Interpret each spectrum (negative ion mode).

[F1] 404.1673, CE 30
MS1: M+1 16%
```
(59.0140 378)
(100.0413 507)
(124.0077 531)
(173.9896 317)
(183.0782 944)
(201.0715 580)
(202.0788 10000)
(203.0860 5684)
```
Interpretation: Ranked ion formulas (unconfirmed): C16H26N3O9- (82% of fragment height). Top candidate: [M-H]- of C16H27N3O9. Observed at 4.5 min.

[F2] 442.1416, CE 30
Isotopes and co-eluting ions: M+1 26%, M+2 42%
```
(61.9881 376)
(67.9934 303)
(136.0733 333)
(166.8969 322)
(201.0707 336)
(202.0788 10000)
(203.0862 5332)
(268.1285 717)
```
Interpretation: Ranked ion formulas (unconfirmed): C16H29ClN3O7S- (79% of fragment height). Observed at 4.6 min.

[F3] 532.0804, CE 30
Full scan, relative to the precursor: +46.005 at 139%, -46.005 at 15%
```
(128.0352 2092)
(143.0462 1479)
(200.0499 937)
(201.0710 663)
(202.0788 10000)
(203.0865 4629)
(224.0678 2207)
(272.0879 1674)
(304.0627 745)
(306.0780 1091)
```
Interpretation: Unknown. Observed at 4.6 min.

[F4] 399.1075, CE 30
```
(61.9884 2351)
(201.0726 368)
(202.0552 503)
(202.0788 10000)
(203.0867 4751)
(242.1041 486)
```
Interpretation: Ranked ion formulas (unconfirmed): C13H23N2O10S- (88% of fragment height). The spectrum may be mixed. Observed at 4.6 min.

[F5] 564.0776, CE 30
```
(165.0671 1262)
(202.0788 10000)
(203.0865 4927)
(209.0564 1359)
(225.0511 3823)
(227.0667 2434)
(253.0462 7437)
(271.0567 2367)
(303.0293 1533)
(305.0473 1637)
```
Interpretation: No annotation. Observed at 4.6 min.

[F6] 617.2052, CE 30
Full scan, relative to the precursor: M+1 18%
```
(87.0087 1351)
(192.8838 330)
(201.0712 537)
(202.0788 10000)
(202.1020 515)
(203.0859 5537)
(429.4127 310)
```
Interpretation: Ranked ion formulas (unconfirmed): C22H37N2O18- (76% of fragment height). Observed at 4.6 min.

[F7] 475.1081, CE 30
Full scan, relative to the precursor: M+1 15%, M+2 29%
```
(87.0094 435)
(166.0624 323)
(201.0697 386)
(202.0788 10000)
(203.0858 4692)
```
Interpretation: Ranked ion formulas (unconfirmed): C24H19N4O5S- (100% of fragment height). Observed at 4.6 min.

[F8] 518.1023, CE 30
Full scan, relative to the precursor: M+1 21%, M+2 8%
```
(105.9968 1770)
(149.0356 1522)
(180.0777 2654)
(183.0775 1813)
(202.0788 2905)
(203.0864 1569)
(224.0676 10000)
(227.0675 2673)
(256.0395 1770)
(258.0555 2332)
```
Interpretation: C18H24N5O9S2-; most likely C18H25N5O9S2 as [M-H]-. No structure assigned. Observed at 4.6 min.
Ranked candidates for C18H25N5O9S2 [M-H]-: N#CCCC(=O)NC(CSSCC(NC(=O)CCC=O)C(=O)NCC(=O)O)C(=O)NCC(=O)O (in silico) 0.13; none of these 0.87

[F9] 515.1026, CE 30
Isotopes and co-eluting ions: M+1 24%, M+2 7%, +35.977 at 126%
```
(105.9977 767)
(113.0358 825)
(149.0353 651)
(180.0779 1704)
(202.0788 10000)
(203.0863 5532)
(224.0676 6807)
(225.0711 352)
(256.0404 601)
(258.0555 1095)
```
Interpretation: C18H23N6O8S2-; most likely C18H24N6O8S2 as [M-H]-. No structure assigned. A better scan would help confirm this. Observed at 4.6 min.
Ranked candidates for C18H24N6O8S2 [M-H]-: N#CCCC(=O)NC(CSSCC(NC(=O)CCC#N)C(=O)NCC(=O)O)C(=O)NCC(=O)O (in silico) 0.10; none of these 0.90

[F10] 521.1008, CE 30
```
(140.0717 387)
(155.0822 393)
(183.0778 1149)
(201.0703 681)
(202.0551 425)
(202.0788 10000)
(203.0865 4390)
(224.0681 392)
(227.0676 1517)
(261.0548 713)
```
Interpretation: Ranked ion formulas (unconfirmed): C17H21N4O15- (82% of fragment height). Observed at 4.6 min.

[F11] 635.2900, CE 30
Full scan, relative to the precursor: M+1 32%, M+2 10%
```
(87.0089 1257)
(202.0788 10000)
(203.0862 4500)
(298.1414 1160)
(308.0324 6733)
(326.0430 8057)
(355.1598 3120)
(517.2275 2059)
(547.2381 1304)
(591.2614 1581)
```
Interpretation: Unknown. Observed at 4.6 min.

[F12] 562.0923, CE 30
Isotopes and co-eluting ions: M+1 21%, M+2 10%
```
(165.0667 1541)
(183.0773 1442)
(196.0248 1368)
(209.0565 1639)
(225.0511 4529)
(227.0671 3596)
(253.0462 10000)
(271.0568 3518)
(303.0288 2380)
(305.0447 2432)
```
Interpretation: Not annotated. Observed at 4.6 min.

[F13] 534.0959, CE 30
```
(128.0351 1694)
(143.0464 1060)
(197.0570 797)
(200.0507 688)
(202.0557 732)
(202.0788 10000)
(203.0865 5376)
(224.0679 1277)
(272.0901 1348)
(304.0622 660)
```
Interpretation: No annotation. The spectrum may be mixed. Observed at 4.6 min.

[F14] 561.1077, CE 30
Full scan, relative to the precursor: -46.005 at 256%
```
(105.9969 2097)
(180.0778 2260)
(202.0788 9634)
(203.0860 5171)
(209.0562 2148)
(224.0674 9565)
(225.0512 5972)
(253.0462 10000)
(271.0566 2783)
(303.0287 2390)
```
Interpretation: Ion formula probably C19H25N6O10S2-. Another ion of the same compound would help confirm this. Observed at 4.6 min.

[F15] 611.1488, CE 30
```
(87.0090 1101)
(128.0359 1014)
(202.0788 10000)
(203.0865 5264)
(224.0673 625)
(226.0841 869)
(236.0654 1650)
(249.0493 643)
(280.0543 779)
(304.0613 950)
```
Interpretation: No confident match or formula. Observed at 4.6 min.

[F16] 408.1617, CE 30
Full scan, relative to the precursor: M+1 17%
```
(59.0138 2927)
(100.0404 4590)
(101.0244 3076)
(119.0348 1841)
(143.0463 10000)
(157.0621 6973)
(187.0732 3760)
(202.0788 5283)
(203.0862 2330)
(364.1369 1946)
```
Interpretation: Unassigned. Observed at 4.6 min.

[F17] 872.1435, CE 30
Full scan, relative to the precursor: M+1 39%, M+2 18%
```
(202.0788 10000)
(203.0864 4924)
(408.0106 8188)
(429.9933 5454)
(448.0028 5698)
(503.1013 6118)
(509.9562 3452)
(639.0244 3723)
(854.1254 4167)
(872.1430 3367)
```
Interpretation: Tentatively pentanoyl-CoA, CCCCC(=O)SCCNC(=O)CCNC(=O)C(O)C(C)(C)COP(=O)(O)OP(=O)(O)OCC1OC(n2cnc3c(N)ncnc32)C(O)C1OP(=O)(O)O or a related isomer (C26H44N7O17P3S, [M+Na-2H]-). Another ion of the same compound would help confirm this. Observed at 4.7 min.

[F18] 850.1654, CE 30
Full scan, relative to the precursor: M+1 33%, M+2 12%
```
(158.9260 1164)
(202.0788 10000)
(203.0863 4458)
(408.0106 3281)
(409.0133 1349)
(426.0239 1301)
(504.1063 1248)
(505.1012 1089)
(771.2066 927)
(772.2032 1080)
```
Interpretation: Tentatively pentanoyl-CoA, CCCCC(=O)SCCNC(=O)CCNC(=O)C(O)C(C)(C)COP(=O)(O)OP(=O)(O)OCC1OC(n2cnc3c(N)ncnc32)C(O)C1OP(=O)(O)O or a related isomer (C26H44N7O17P3S, [M-H]-). Class: Fatty Acyls. Observed at 4.7 min.
Ranked candidates for C26H44N7O17P3S [M-H]-: methylbutanoyl-CoA, CCC(C)C(=O)SCCNC(=O)CCNC(=O)C(O)C(C)(C)COP(=O)(O)OP(=O)(O)OCC1OC(n2cnc3c(N)ncnc32)C(O)C1OP(=O)(O)O 0.18; pentanoyl-CoA, CCCCC(=O)SCCNC(=O)CCNC(=O)C(O)C(C)(C)COP(=O)(O)OP(=O)(O)OCC1OC(n2cnc3c(N)ncnc32)C(O)C1OP(=O)(O)O 0.10; Pivalyl-Coenzyme A, CC(C)(C)C(=O)SCCNC(=O)CCNC(=O)C(O)C(C)(C)COP(=O)(O)OP(=O)(O)OCC1OC(n2cnc3c(N)ncnc32)C(O)C1OP(=O)(O)O 0.03; isovaleryl-coenzyme A, CC(C)CC(=O)SCCNC(=O)CCNC(=O)C(O)C(C)(C)COP(=O)(O)OP(=O)(O)OCC1OC(n2cnc3c(N)ncnc32)C(O)C1OP(=O)(O)O 0.03; none of these 0.66

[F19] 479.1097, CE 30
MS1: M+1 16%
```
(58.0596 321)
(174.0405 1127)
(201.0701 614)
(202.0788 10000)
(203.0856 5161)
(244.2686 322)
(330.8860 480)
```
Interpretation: Unknown. Observed at 4.7 min.

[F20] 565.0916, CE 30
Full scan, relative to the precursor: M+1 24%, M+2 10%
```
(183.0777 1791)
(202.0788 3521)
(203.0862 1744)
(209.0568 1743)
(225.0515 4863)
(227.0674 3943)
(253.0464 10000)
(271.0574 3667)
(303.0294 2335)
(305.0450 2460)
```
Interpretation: Ranked ion formulas (unconfirmed): C27H21N2O10S- (100% of fragment height). Observed at 4.7 min.

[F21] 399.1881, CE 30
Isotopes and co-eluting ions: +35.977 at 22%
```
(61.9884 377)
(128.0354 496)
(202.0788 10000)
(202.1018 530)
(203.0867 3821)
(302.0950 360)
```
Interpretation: Ranked ion formulas (unconfirmed): C17H27N4O7- (77% of fragment height). Observed at 4.7 min.

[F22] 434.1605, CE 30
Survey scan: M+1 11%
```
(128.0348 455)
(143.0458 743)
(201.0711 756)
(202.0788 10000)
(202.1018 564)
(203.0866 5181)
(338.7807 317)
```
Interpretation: Ranked ion formulas (unconfirmed): C17H28N3O8S- (94% of fragment height). Observed at 4.7 min.

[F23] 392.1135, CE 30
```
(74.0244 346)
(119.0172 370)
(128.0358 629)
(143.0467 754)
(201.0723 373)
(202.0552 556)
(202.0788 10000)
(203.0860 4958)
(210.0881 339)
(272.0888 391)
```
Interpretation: Ranked ion formulas (unconfirmed): C14H22N3O8S- (81% of fragment height). Top candidate: [M-H]- of C14H23N3O8S. Observed at 4.7 min.

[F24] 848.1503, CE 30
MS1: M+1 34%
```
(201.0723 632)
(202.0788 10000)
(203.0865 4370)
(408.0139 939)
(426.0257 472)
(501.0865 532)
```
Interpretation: C26H41N7O17P3S-; most likely C26H42N7O17P3S as [M-H]-. No structure assigned. Observed at 4.7 min.
Ranked candidates for C26H42N7O17P3S [M-H]-: pentenoyl-CoA, CCC=CC(=O)SCCNC(=O)CCNC(=O)C(O)C(C)(C)COP(=O)(O)OP(=O)(O)OCC1OC(n2cnc3c(N)ncnc32)C(O)C1OP(=O)(O)O 0.17; methylcrotonyl-CoA, CC=C(C)C(=O)SCCNC(=O)CCNC(=O)C(O)C(C)(C)COP(=O)(O)OP(=O)(O)OCC1OC(n2cnc3c(N)ncnc32)C(O)C1OP(=O)(O)O 0.08; 3-methylcrotonyl-coa, CC(C)=CC(=O)SCCNC(=O)CCNC(=O)C(O)C(C)(C)COP(=O)(O)OP(=O)(O)OCC1OC(n2cnc3c(N)ncnc32)C(O)C1OP(=O)(O)O 0.08; CC=CCC(=O)SCCNC(=O)CCNC(=O)C(O)C(C)(C)COP(=O)(O)OP(=O)(O)OCC1OC(n2cnc3c(N)ncnc32)C(O)C1OP(=O)(O)O 0.04; none of these 0.63

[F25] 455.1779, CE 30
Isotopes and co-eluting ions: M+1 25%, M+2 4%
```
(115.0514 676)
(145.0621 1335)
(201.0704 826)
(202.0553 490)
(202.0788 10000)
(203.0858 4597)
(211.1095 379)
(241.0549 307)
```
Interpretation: Ranked ion formulas (unconfirmed): C19H27N4O9- (91% of fragment height). Top candidate: [M-H]- of C19H28N4O9. Observed at 4.7 min.

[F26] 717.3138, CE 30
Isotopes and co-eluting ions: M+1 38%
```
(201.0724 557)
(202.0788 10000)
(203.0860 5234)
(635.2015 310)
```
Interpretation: Ranked ion formulas (unconfirmed): C38H45N4O10- (87% of fragment height). Observed at 4.7 min.

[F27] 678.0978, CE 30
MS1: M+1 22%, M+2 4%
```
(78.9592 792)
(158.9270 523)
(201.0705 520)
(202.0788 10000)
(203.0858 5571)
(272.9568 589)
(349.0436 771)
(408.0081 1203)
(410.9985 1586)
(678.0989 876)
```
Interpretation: Ranked ion formulas (unconfirmed): C20H30N3O19P2- (82% of fragment height). Observed at 4.7 min.

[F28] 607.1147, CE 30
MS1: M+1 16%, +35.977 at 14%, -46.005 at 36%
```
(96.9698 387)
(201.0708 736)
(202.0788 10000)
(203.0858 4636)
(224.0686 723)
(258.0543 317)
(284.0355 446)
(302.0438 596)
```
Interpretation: Ranked ion formulas (unconfirmed): C17H28N4O18P- (100% of fragment height). Observed at 4.7 min.

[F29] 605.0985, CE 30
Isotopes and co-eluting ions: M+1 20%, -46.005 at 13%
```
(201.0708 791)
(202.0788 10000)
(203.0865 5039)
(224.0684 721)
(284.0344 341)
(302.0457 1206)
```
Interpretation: Ranked ion formulas (unconfirmed): C17H26N4O18P- (88% of fragment height). Observed at 4.8 min.

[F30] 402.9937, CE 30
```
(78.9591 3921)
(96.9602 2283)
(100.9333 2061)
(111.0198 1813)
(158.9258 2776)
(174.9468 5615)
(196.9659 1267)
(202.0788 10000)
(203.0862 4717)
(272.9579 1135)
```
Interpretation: Ion formula probably C9H13N2O12P2-. Some main peaks are unassigned, so the spectrum may be mixed. Observed at 4.8 min.

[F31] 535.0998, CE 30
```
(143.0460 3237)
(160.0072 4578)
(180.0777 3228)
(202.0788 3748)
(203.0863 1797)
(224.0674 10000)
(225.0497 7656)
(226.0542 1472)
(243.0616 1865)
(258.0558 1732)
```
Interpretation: Unassigned. Observed at 4.8 min.

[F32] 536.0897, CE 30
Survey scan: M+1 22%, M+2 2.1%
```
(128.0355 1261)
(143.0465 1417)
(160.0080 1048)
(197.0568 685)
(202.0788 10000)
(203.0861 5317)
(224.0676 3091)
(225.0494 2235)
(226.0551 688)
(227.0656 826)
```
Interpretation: Not annotated. Observed at 4.8 min.

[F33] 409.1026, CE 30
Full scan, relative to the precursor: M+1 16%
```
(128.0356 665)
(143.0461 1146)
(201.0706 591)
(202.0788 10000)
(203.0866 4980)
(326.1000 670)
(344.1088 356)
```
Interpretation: Ranked ion formulas (unconfirmed): C19H19F2N2O4S- (84% of fragment height). Observed at 4.8 min.

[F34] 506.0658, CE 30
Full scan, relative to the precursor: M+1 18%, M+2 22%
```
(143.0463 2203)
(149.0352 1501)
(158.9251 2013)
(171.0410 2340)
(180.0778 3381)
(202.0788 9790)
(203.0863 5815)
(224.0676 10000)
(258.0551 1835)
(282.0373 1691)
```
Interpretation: No confident match or formula. Observed at 4.8 min.

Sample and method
Instrument: Thermo Orbitrap Exploris 120
Run type: pooled QC
Sample: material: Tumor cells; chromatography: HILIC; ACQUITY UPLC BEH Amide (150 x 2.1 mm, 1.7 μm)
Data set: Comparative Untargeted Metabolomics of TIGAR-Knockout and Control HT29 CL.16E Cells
